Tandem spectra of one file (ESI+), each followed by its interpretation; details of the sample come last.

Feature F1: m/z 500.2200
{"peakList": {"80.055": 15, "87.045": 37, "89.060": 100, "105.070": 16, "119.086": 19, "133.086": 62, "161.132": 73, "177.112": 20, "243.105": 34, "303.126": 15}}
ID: By mass alone: 89.060 C4H9O2+, 87.045 C4H7O2+. Possible markers: 89.060 (polyethylene glycol unit). Observed at 3.4 min.

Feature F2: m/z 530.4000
{"peakList": {"80.055": 7, "87.045": [22, "C4H7O2+"], "89.060": 100, "102.068": 10, "133.086": 32, "147.102": [19, "C7H15O3+"], "177.112": 14, "187.148": [10, "C14H19+"], "331.188": 12, "391.209": 8}}
ID: Tentative composition C29H56NO7+. This spectrum alone may not be enough to confirm it. Observed at 3.7 min.

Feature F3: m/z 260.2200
{"peakList": {"81.070": [15, "C6H9+ (C8H21NO3 lost)"], "88.076": [31, "C4H10NO+ (C10H20O2 lost)"], "107.086": [9, "C8H11+ (C6H19NO3 lost)"], "120.066": [8, "C4H10NO3+ (C10H20 lost)"], "125.096": [19, "C8H13O+ (C6H17NO2 lost)"], "149.023": 10, "185.117": 11, "214.216": [41, "C13H28NO+ (CH2O2 lost)"], "215.220": 7, "260.222": [100, "precursor"]}}
ID: Likely formula C14H29NO3 ([M+H]+, ion C14H30NO3+). Observed at 3.7 min.

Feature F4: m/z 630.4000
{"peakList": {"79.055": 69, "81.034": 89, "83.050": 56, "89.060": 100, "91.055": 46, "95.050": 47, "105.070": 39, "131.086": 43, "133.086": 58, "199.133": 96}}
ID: By mass alone: 89.060 C4H9O2+, 79.055 C6H7+. Possible markers: 89.060 (polyethylene glycol unit). Formula candidates: C36H56NO8+, score 0.11. Observed at 3.7 min.

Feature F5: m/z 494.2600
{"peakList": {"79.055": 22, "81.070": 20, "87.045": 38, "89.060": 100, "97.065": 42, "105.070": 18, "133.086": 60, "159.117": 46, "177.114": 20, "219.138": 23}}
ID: By mass alone: 89.060 C4H9O2+, 87.045 C4H7O2+, 81.070 C6H9+, 79.055 C6H7+. Possible markers: 89.060 (polyethylene glycol unit). Formula candidates: C22H40NO11+, score 0.25. Observed at 3.8 min.

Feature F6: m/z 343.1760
{"peakList": {"93.070": [24, "C7H9+"], "105.070": [36, "C8H9+"], "107.086": [14, "C8H11+"], "119.086": [16, "C9H11+"], "121.101": [28, "C9H13+"], "145.101": [47, "C11H13+ (C6H14O7 lost)"], "163.112": [100, "C11H15O+ (C6H12O6 lost)"], "164.115": 15, "223.133": [57, "C13H19O3+ (C4H8O4 lost)"], "283.154": [30, "C15H23O5+ (C2H4O2 lost)"]}}
ID: Likely formula C17H26O7 ([M+H]+, ion C17H27O7+). This scan alone may not settle the call. Observed at 3.7 min.

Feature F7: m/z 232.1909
{"peakList": {"88.076": [5, "C4H10NO+ (C8H16O2 lost)"], "102.055": [17, "C4H8NO2+ (C8H18O lost)"], "106.087": [4, "C4H12NO2+ (C8H14O lost)"], "116.071": [52, "C5H10NO2+ (C7H16O lost)"], "117.074": 3, "186.185": [10, "C11H24NO+ (CH2O2 lost)"], "214.180": [3, "C12H24NO2+ (H2O lost)"], "232.190": [100, "precursor"]}}
ID: Likely formula C12H25NO3 ([M+H]+, ion C12H26NO3+). Observed at 3.2 min.

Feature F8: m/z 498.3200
{"peakList": {"87.045": [13, "C4H7O2+"], "89.060": [44, "C4H9O2+"], "105.070": [7, "C8H9+"], "109.102": [7, "C8H13+"], "133.086": 25, "161.132": [19, "C12H17+"], "177.112": 8, "199.133": [100, "C11H19O3+"], "200.136": 14, "243.104": 10}}
ID: Tentative composition C23H49NO8P+. This spectrum alone may not be enough to confirm it. Observed at 3.6 min.

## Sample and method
Organism: Homo sapiens
Mass spectrometer: Q Exactive
Study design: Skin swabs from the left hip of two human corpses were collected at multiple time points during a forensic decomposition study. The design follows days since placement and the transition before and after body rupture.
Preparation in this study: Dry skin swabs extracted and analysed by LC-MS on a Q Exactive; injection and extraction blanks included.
Material: skin swab, left hip (dry swab)
Clinical group: post rupture
Time: 6 days since placement
Data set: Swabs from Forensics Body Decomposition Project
